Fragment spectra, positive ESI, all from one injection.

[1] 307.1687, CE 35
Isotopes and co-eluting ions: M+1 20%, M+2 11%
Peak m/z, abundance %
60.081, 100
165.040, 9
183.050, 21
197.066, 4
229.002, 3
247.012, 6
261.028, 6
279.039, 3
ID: Candidate ion formulas, none certain: C13H27N2O4S+ (32% of fragment height). Small ions: 60.081 C3H10N+. Retention time: 12.0 min.

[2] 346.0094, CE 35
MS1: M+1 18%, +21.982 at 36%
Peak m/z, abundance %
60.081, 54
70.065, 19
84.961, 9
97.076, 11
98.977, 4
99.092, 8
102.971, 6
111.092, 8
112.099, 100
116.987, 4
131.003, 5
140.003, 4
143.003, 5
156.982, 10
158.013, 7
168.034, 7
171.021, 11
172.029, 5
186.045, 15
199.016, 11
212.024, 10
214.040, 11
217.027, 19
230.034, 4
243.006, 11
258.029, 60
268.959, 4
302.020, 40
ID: Likely iron adduct ion: FeC10H14N2O8+. Retention time: 12.0 min.

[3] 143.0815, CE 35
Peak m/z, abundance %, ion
54.034, 8, C3H4N+
55.054, 7, C4H7+
56.050, 100, C3H6N+
58.065, 5, C3H8N+
68.050, 2, 
70.065, 54, C4H8N+
71.060, 6, C3H7N2+
71.073, 2, 
72.081, 5, C4H10N+
82.065, 7, C5H8N+
83.049, 4, C5H7O+
83.060, 6, C4H7N2+
83.086, 4, 
84.068, 21, 
85.065, 6, C5H9O+
85.076, 3, 
97.065, 2, 
97.076, 2, 
98.084, 2, 
99.092, 10, C5H11N2+
100.039, 6, C4H6NO2+
111.044, 3, 
143.081, 16, C6H11N2O2+ (precursor)
ID: Tentatively 1,5,6,7,8,8a-hexahydro-[1,3]oxazolo[3,4-a]pyrazin-3-one, O=C1OCC2CNCCN12 or a related isomer (C6H10N2O2, [M+H]+). Retention time: 12.0 min.
Ranked candidates for C6H10N2O2 [M+H]+: 1,5,6,7,8,8a-hexahydro-[1,3]oxazolo[3,4-a]pyrazin-3-one, O=C1OCC2CNCCN12 38%; none of these 62%

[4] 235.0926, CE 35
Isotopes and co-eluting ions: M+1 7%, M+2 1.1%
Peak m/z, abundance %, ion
56.050, 60, C3H6N+
56.965, 2, 
60.045, 3, 
74.060, 9, C3H8NO+
84.960, 6, 
86.060, 12, C4H8NO+
87.081, 2, 
88.040, 6, C3H6NO2+
102.055, 100, C4H8NO2+
114.055, 7, C5H8NO2+
132.066, 33, C5H10NO3+
143.082, 2, 
160.061, 27, C6H10NO4+
189.087, 11, C7H13N2O4+
207.054, 2, 
217.082, 6, C8H13N2O5+
235.093, 13, C8H15N2O6+ (precursor)
ID: Likely Ethylenediaminetriacetic acid, O=C(O)CNCCN(CC(=O)O)CC(=O)O (C8H14N2O6, [M+H]+). Retention time: 12.0 min.
Ranked candidates for C8H14N2O6 [M+H]+: Ethylenediaminetriacetic acid, O=C(O)CNCCN(CC(=O)O)CC(=O)O 71%; none of these 29%

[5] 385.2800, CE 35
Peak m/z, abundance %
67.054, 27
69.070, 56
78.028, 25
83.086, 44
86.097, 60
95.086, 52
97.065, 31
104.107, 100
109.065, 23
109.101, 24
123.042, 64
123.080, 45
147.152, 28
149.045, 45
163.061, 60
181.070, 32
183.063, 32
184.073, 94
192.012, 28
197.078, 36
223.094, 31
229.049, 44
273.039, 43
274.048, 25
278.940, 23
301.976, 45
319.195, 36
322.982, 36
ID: Small ions: 163.061 C6H11O5+, 149.045 C5H9O5+, 123.080 C8H11O+, 109.101 C8H13+, 109.065 C7H9O+, 104.107 C5H14NO+, 97.065 C6H9O+, 95.086 C7H11+, 86.097 C5H12N+, 83.086 C6H11+, 69.070 C5H9+, 67.054 C5H7+. Possible markers: 163.061 (hexose oxonium), 104.107 (choline). The spectrum may be mixed. Retention time: 12.0 min.

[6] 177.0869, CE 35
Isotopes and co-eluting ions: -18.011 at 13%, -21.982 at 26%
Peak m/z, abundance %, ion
56.050, 72, C3H6N+
56.965, 16, 
74.060, 2, 
84.960, 100, 
98.987, 2, 
102.055, 62, C4H8NO2+
102.970, 7, 
131.081, 2, 
132.065, 3, 
177.087, 4, C6H13N2O4+ (precursor)
ID: The ion is C6H13N2O4+. Retention time: 12.1 min.

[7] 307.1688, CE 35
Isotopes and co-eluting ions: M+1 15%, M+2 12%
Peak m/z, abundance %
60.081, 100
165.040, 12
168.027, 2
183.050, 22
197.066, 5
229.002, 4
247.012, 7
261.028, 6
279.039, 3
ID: Candidate ion formulas, none certain: C13H27N2O4S+ (28% of fragment height). Small ions: 60.081 C3H10N+. Retention time: 12.1 min.

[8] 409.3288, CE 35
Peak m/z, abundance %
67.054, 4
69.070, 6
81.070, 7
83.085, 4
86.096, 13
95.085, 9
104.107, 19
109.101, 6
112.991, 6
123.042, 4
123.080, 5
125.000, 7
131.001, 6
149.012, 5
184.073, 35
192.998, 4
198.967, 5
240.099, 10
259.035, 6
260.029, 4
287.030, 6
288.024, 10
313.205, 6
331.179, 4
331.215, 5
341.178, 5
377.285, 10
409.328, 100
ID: Small ions: 123.080 C8H11O+, 109.101 C8H13+, 104.107 C5H14NO+, 95.085 C7H11+, 86.096 C5H12N+, 83.085 C6H11+, 81.070 C6H9+, 69.070 C5H9+, 67.054 C5H7+. Possible markers: 104.107 (choline). The spectrum may be mixed. Retention time: 12.1 min.

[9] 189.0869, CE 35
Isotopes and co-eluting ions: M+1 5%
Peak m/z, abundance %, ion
56.050, 73, C3H6N+
58.065, 8, C3H8N+
70.065, 4, 
74.060, 7, C3H8NO+
85.076, 3, 
102.055, 100, C4H8NO2+
114.055, 3, 
130.074, 3, 
143.081, 4, 
189.087, 7, C7H13N2O4+ (precursor)
ID: Tentatively 2-[3-(carboxymethyl)imidazolidin-1-yl]acetic acid, O=C(O)CN1CCN(CC(=O)O)C1 (C7H12N2O4, [M+H]+). Retention time: 12.1 min.
Ranked candidates for C7H12N2O4 [M+H]+: 2-[3-(carboxymethyl)imidazolidin-1-yl]acetic acid, O=C(O)CN1CCN(CC(=O)O)C1 62%; none of these 38%

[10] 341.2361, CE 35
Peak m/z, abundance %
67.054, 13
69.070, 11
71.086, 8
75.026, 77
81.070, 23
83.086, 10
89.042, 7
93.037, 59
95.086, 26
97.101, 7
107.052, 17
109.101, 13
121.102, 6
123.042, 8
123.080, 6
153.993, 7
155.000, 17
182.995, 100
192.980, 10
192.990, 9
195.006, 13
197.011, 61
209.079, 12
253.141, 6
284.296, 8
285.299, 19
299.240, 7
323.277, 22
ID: Small ions: 123.080 C8H11O+, 121.102 C9H13+, 109.101 C8H13+, 97.101 C7H13+, 95.086 C7H11+, 83.086 C6H11+, 81.070 C6H9+, 71.086 C5H11+, 69.070 C5H9+, 67.054 C5H7+. The spectrum may be mixed. Retention time: 12.1 min.

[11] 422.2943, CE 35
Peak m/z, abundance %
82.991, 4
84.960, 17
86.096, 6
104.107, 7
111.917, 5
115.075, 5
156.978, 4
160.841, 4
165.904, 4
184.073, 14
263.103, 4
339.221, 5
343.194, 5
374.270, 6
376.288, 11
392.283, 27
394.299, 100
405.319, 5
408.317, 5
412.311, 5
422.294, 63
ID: Candidate ion formulas, none certain: C21H44NO5S+ (54% of fragment height). Neutral losses: CO to 394.299, CH2O to 392.283, CH2O2 to 376.288. Small ions: 115.075 C6H11O2+, 104.107 C5H14NO+, 86.096 C5H12N+. Retention time: 12.1 min.

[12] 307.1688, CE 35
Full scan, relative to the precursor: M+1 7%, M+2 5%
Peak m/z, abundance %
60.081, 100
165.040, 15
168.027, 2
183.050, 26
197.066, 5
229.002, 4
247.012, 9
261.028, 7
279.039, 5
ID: Candidate ion formulas, none certain: C13H27N2O4S+ (26% of fragment height). Small ions: 60.081 C3H10N+. Retention time: 12.1 min.

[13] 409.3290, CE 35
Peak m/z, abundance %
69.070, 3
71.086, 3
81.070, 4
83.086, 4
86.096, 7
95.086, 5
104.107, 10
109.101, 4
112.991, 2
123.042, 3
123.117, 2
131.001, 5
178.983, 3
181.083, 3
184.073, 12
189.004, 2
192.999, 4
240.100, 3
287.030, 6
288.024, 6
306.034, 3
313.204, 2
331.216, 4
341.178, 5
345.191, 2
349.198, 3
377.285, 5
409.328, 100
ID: Small ions: 123.117 C9H15+, 109.101 C8H13+, 104.107 C5H14NO+, 95.086 C7H11+, 86.096 C5H12N+, 83.086 C6H11+, 81.070 C6H9+, 71.086 C5H11+, 69.070 C5H9+. Possible markers: 104.107 (choline). The spectrum may be mixed. Retention time: 12.1 min.

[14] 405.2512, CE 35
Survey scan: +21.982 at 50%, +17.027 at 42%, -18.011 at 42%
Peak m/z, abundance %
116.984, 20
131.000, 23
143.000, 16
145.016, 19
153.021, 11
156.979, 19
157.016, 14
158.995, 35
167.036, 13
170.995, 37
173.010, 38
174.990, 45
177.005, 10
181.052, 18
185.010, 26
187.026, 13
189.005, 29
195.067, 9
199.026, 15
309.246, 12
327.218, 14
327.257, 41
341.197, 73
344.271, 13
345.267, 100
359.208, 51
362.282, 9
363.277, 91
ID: Likely calcium adduct ion: CaC17H39N3O5+. Retention time: 12.1 min.

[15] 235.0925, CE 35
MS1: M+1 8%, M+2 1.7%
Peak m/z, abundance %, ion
56.050, 64, C3H6N+
56.965, 4, 
60.045, 3, 
74.060, 8, C3H8NO+
84.960, 6, 
86.060, 12, C4H8NO+
87.081, 2, 
88.040, 5, C3H6NO2+
102.055, 100, C4H8NO2+
114.055, 8, C5H8NO2+
132.066, 32, C5H10NO3+
143.082, 2, 
160.061, 23, C6H10NO4+
189.087, 12, C7H13N2O4+
217.082, 5, C8H13N2O5+
235.093, 12, C8H15N2O6+ (precursor)
ID: Likely Ethylenediaminetriacetic acid, O=C(O)CNCCN(CC(=O)O)CC(=O)O (C8H14N2O6, [M+H]+). Retention time: 12.1 min.
Ranked candidates for C8H14N2O6 [M+H]+: Ethylenediaminetriacetic acid, O=C(O)CNCCN(CC(=O)O)CC(=O)O 70%; none of these 30%

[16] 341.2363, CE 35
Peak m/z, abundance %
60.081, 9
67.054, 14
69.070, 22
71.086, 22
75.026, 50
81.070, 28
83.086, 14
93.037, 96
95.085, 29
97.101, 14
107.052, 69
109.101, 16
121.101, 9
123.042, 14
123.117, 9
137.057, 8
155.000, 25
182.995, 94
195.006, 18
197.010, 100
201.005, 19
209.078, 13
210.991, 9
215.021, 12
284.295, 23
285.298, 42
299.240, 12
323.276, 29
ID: Small ions: 123.117 C9H15+, 121.101 C9H13+, 109.101 C8H13+, 97.101 C7H13+, 95.085 C7H11+, 83.086 C6H11+, 81.070 C6H9+, 71.086 C5H11+, 69.070 C5H9+, 67.054 C5H7+, 60.081 C3H10N+. The spectrum may be mixed. Retention time: 12.1 min.

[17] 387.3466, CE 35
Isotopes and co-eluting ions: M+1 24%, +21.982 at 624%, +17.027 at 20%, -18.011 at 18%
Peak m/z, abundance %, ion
67.054, 7, C5H7+
69.070, 14, C5H9+
71.086, 26, C5H11+
74.975, 5, 
81.070, 27, C6H9+
83.086, 15, C6H11+
85.101, 23, C6H13+
91.057, 3, 
95.085, 43, C7H11+
97.065, 3, 
97.101, 15, C7H13+
109.101, 20, C8H13+
111.117, 8, C8H15+
112.946, 3, 
123.080, 3, 
123.117, 10, C9H15+
137.132, 7, C10H17+
180.957, 3, 
241.992, 3, 
285.010, 3, 
295.300, 8, C20H39O+
323.225, 100, 
341.236, 99, 
341.260, 4, 
355.250, 3, 
359.247, 10, 
363.850, 3, 
369.336, 32, C23H45O3+
ID: The ion is C23H47O4+. Retention time: 12.2 min.

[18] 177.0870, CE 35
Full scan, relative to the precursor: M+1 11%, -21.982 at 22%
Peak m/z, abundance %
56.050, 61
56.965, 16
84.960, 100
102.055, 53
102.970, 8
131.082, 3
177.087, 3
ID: The ion is C6H13N2O4+. Much of the strong signal is not assigned to this ion. Retention time: 12.2 min.

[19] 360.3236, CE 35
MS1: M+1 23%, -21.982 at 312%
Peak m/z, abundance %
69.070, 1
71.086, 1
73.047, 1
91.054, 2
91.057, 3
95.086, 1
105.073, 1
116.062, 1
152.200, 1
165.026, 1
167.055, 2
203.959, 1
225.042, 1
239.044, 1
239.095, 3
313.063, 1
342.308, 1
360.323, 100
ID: The ion is C22H43NNaO+. This ion alone may not settle the call. Retention time: 12.2 min.

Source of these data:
Instrument: Thermo Orbitrap ID-X tribrid
This injection: run type: pooled QC; chromatography: Reversed phase; Thermo Accucore C18 (100 2.1mm, 2.6um); material: Blood (plasma)
Title: Metabolomics of COVID patients
